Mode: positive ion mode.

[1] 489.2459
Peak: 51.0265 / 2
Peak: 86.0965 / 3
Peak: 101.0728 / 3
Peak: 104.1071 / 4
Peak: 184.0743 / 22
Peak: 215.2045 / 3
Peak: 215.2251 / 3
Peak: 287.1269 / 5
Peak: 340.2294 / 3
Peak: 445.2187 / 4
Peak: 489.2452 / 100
Small ions: 104.1071 C5H14NO+, 86.0965 C5H12N+. Often a marker: 104.1071 (choline); isomers are possible. Formula: undetermined. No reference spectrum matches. Retention time: 225 s.

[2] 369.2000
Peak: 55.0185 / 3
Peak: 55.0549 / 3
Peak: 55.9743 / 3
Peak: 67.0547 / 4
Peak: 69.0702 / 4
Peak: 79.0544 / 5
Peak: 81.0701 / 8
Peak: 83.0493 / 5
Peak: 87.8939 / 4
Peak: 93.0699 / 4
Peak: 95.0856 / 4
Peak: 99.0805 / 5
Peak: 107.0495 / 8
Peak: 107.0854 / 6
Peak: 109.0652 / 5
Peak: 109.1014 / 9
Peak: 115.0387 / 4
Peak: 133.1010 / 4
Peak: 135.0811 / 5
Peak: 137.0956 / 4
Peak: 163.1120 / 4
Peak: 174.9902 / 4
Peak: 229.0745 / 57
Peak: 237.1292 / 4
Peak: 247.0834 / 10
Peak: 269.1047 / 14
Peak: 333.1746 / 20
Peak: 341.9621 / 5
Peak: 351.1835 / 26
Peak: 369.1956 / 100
Small ions: 163.1120 C11H15O+, 135.0811 C9H11O+, 133.1010 C10H13+, 115.0387 C5H7O3+, 109.1014 C8H13+, 109.0652 C7H9O+, 107.0854 C8H11+, 107.0495 C7H7O+, 99.0805 C6H11O+, 95.0856 C7H11+, 93.0699 C7H9+, 83.0493 C5H7O+, 81.0701 C6H9+, 79.0544 C6H7+, 69.0702 C5H9+, 67.0547 C5H7+, 55.0549 C4H7+, 55.0185 C3H3O+. Formula: undetermined. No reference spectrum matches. Retention time: 265 s.

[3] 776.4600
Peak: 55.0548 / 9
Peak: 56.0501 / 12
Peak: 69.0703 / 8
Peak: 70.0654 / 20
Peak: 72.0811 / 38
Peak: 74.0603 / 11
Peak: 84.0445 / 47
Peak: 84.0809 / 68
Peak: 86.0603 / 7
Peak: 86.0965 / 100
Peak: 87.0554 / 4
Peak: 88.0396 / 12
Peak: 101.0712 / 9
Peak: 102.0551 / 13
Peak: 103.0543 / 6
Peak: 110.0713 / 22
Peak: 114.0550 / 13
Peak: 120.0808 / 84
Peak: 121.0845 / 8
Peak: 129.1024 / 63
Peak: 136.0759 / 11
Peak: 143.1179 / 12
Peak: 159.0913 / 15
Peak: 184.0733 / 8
Small ions: 159.0913 C10H11N2+, 143.1179 C7H15N2O+, 136.0759 C8H10NO+, 129.1024 C6H13N2O+, 120.0808 C8H10N+, 114.0550 C5H8NO2+, 110.0713 C5H8N3+, 103.0543 C8H7+, 102.0551 C4H8NO2+, 101.0712 C4H9N2O+, 88.0396 C3H6NO2+, 86.0965 C5H12N+, 86.0603 C4H8NO+, 84.0809 C5H10N+, 84.0445 C4H6NO+, 74.0603 C3H8NO+, 72.0811 C4H10N+, 70.0654 C4H8N+, 69.0703 C5H9+, 56.0501 C3H6N+, 55.0548 C4H7+. Often a marker: 120.0808 (phenylalanine immonium), 110.0713 (histidine immonium), 84.0809 (lysine or pipecolate immonium); isomers are possible. Formula: undetermined. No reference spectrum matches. Retention time: 272 s.

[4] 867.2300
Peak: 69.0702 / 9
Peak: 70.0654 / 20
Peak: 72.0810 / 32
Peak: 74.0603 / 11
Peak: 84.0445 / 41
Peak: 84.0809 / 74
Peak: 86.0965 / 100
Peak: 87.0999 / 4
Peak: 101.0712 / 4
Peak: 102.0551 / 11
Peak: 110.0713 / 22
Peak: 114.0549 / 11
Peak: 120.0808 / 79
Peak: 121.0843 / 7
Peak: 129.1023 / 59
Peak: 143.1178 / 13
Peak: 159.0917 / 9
Small ions: 159.0917 C10H11N2+, 129.1023 C6H13N2O+, 120.0808 C8H10N+, 114.0549 C5H8NO2+, 110.0713 C5H8N3+, 102.0551 C4H8NO2+, 86.0965 C5H12N+, 84.0809 C5H10N+, 84.0445 C4H6NO+, 74.0603 C3H8NO+, 72.0810 C4H10N+, 70.0654 C4H8N+, 69.0702 C5H9+. Often a marker: 120.0808 (phenylalanine immonium), 110.0713 (histidine immonium), 86.0965 (leucine or isoleucine immonium); isomers are possible. Formula: undetermined. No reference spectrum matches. Retention time: 285 s.

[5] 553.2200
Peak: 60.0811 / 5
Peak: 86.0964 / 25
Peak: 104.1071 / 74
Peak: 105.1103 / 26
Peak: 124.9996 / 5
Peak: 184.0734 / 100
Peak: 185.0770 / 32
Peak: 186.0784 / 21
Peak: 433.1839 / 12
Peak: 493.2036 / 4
Small ions: 104.1071 C5H14NO+, 86.0964 C5H12N+, 60.0811 C3H10N+. Often a marker: 104.1071 (choline); isomers are possible. Formula: undetermined. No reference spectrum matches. Retention time: 286 s.

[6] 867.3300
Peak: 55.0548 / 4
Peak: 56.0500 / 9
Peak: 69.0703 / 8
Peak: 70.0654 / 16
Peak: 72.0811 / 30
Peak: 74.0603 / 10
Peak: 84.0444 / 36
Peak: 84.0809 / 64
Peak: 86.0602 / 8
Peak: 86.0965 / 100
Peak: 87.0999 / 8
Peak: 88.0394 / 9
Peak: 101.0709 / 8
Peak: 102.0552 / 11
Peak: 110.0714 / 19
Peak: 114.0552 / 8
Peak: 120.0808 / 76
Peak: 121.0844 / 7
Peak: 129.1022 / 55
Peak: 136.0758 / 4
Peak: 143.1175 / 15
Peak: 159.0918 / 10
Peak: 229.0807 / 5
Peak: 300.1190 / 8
Small ions: 159.0918 C10H11N2+, 129.1022 C6H13N2O+, 120.0808 C8H10N+, 114.0552 C5H8NO2+, 110.0714 C5H8N3+, 102.0552 C4H8NO2+, 101.0709 C4H9N2O+, 88.0394 C3H6NO2+, 86.0965 C5H12N+, 86.0602 C4H8NO+, 84.0809 C5H10N+, 84.0444 C4H6NO+, 74.0603 C3H8NO+, 72.0811 C4H10N+, 70.0654 C4H8N+, 69.0703 C5H9+, 56.0500 C3H6N+. Often a marker: 120.0808 (phenylalanine immonium), 110.0714 (histidine immonium), 86.0965 (leucine or isoleucine immonium); isomers are possible. Formula: undetermined. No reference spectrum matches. Retention time: 287 s.

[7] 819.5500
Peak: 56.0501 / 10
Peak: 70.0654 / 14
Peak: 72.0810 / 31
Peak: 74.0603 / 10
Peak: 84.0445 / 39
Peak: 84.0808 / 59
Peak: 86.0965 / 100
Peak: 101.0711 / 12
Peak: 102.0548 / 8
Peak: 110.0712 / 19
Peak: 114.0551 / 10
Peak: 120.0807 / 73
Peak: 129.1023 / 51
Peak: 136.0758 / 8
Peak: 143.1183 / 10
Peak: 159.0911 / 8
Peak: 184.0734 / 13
Small ions: 159.0911 C10H11N2+, 143.1183 C7H15N2O+, 136.0758 C8H10NO+, 129.1023 C6H13N2O+, 120.0807 C8H10N+, 114.0551 C5H8NO2+, 110.0712 C5H8N3+, 102.0548 C4H8NO2+, 101.0711 C4H9N2O+, 86.0965 C5H12N+, 84.0808 C5H10N+, 84.0445 C4H6NO+, 74.0603 C3H8NO+, 72.0810 C4H10N+, 70.0654 C4H8N+, 56.0501 C3H6N+. Often a marker: 120.0807 (phenylalanine immonium), 110.0712 (histidine immonium), 84.0808 (lysine or pipecolate immonium); isomers are possible. Formula: undetermined. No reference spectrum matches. Retention time: 289 s.

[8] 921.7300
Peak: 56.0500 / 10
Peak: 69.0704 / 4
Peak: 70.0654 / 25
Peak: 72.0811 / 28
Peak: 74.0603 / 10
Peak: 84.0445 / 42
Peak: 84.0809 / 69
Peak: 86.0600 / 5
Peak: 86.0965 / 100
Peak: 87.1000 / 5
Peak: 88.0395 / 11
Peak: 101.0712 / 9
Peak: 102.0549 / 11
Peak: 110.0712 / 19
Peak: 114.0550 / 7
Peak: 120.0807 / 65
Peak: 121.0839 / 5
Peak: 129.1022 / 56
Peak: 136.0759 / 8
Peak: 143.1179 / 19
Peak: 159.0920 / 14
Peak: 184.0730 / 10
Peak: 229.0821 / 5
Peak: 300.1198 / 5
Small ions: 159.0920 C10H11N2+, 143.1179 C7H15N2O+, 136.0759 C8H10NO+, 129.1022 C6H13N2O+, 120.0807 C8H10N+, 114.0550 C5H8NO2+, 110.0712 C5H8N3+, 102.0549 C4H8NO2+, 101.0712 C4H9N2O+, 88.0395 C3H6NO2+, 86.0965 C5H12N+, 84.0809 C5H10N+, 84.0445 C4H6NO+, 74.0603 C3H8NO+, 72.0811 C4H10N+, 70.0654 C4H8N+, 56.0500 C3H6N+. Often a marker: 120.0807 (phenylalanine immonium), 110.0712 (histidine immonium), 84.0809 (lysine or pipecolate immonium); isomers are possible. Formula: undetermined. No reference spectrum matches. Retention time: 289 s.

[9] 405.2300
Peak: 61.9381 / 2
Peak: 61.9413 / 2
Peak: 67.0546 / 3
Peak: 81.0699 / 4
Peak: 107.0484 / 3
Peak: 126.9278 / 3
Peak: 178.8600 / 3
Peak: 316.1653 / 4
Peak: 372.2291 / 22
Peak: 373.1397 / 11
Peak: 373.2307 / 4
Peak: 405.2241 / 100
Small ions: 81.0699 C6H9+, 67.0546 C5H7+. Formula: undetermined. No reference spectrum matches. Retention time: 310 s.

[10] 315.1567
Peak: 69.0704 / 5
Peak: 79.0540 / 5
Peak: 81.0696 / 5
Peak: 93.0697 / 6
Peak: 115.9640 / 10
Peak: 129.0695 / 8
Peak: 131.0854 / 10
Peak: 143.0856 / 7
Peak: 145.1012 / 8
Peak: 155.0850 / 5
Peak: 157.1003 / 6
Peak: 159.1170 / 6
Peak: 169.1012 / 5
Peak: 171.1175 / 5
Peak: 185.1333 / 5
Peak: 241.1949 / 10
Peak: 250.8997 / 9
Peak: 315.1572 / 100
Best ion formula, uncertain: C17H24NaO4+. (p = 0.65). Retention time: 317 s.
Peak formulas, by exact mass: 69.0704 C5H9+; 79.0540 C6H7+; 81.0696 C6H9+; 93.0697 C7H9+; 129.0695 C10H9+; 131.0854 C10H11+; 143.0856 C11H11+; 145.1012 C11H13+; 155.0850 C12H11+; 157.1003 C12H13+; 159.1170 C12H15+; 169.1012 C13H13+; 171.1175 C13H15+; 185.1333 C14H17+; 315.1572 C17H24NaO4+ (precursor)

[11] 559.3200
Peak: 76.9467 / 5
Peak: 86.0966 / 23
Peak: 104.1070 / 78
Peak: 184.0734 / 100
Best ion formula, uncertain: C26H50NNaO8P+. Likely class: Glycerophospholipids. The selected precursor is its M+1 isotope peak. (p = 0.84). Retention time: 333 s.

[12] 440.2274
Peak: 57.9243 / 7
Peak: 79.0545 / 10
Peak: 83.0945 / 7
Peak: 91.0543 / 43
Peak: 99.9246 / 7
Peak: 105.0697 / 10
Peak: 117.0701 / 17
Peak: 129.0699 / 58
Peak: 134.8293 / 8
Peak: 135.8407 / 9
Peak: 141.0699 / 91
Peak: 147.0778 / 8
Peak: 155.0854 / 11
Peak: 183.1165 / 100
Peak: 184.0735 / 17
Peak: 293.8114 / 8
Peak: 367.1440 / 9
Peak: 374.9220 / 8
Best ion formula, uncertain: C22H34NO8+. (p = 0.75). Retention time: 337 s.
Peak formulas, by exact mass: 79.0545 C6H7+; 91.0543 C7H7+; 105.0697 C8H9+; 117.0701 C9H9+; 129.0699 C10H9+; 141.0699 C11H9+; 155.0854 C12H11+; 183.1165 C14H15+; 184.0735 C9H12O4+•

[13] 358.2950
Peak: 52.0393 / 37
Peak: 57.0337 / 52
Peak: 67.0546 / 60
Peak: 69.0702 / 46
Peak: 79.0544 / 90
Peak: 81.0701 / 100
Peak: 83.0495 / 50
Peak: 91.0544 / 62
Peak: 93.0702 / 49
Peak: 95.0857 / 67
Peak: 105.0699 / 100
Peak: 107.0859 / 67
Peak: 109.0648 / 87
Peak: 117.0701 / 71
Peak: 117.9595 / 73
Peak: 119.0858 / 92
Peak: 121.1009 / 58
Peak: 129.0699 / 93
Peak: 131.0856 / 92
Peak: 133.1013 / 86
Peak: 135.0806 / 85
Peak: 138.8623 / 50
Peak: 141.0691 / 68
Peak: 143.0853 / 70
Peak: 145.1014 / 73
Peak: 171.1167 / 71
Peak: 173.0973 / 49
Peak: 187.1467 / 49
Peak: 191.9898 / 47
Best ion formula, uncertain: C20H40NO4+. (p = 0.53). Retention time: 338 s.
Peak formulas, by exact mass: 57.0337 C3H5O+; 67.0546 C5H7+; 69.0702 C5H9+; 79.0544 C6H7+; 81.0701 C6H9+; 83.0495 C5H7O+; 91.0544 C7H7+; 93.0702 C7H9+; 95.0857 C7H11+; 105.0699 C8H9+; 107.0859 C8H11+; 109.0648 C7H9O+; 117.0701 C9H9+; 119.0858 C9H11+; 121.1009 C9H13+; 129.0699 C10H9+; 131.0856 C10H11+; 133.1013 C10H13+; 135.0806 C9H11O+; 141.0691 C11H9+; 143.0853 C11H11+; 145.1014 C11H13+; 171.1167 C13H15+

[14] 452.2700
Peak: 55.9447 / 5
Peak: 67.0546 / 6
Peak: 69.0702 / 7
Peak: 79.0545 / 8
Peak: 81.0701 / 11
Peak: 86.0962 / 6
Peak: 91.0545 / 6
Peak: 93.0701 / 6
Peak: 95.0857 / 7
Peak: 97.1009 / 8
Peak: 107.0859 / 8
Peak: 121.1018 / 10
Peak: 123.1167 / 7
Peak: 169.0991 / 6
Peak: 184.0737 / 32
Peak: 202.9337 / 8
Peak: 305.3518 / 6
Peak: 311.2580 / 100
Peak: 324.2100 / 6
Small ions: 123.1167 C9H15+, 121.1018 C9H13+, 107.0859 C8H11+, 97.1009 C7H13+, 95.0857 C7H11+, 93.0701 C7H9+, 91.0545 C7H7+, 86.0962 C5H12N+, 81.0701 C6H9+, 79.0545 C6H7+, 69.0702 C5H9+, 67.0546 C5H7+. Formula: undetermined. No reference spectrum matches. Retention time: 340 s.

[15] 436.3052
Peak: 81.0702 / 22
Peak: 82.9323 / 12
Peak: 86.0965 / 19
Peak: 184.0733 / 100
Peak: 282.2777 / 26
Small ions: 86.0965 C5H12N+, 81.0702 C6H9+. Formula: undetermined. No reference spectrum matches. Retention time: 343 s.

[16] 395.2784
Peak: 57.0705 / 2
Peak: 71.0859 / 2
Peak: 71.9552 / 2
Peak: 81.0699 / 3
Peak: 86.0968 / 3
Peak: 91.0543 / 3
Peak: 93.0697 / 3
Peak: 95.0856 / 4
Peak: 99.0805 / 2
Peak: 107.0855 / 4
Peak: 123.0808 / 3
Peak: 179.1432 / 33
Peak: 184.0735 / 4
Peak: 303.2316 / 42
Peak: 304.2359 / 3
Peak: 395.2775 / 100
Best ion formula, uncertain: C23H39O5+. This ion alone may not settle the call. (p = 0.61). Retention time: 359 s.
Peak formulas, by exact mass: 57.0705 C4H9+; 71.0859 C5H11+; 81.0699 C6H9+; 91.0543 C7H7+; 93.0697 C7H9+; 95.0856 C7H11+; 99.0805 C6H11O+; 107.0855 C8H11+; 123.0808 C8H11O+; 179.1432 C12H19O+; 303.2316 C20H31O2+ (C3H8O3 lost); 395.2775 C23H39O5+ (precursor)

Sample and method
Source: Mus musculus
Acquired on: Q Exactive
Preparation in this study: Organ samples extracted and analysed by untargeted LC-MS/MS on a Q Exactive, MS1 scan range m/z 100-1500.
Sex: female
Material: heart
Project: ABX 3D Mouse Plates 22-28
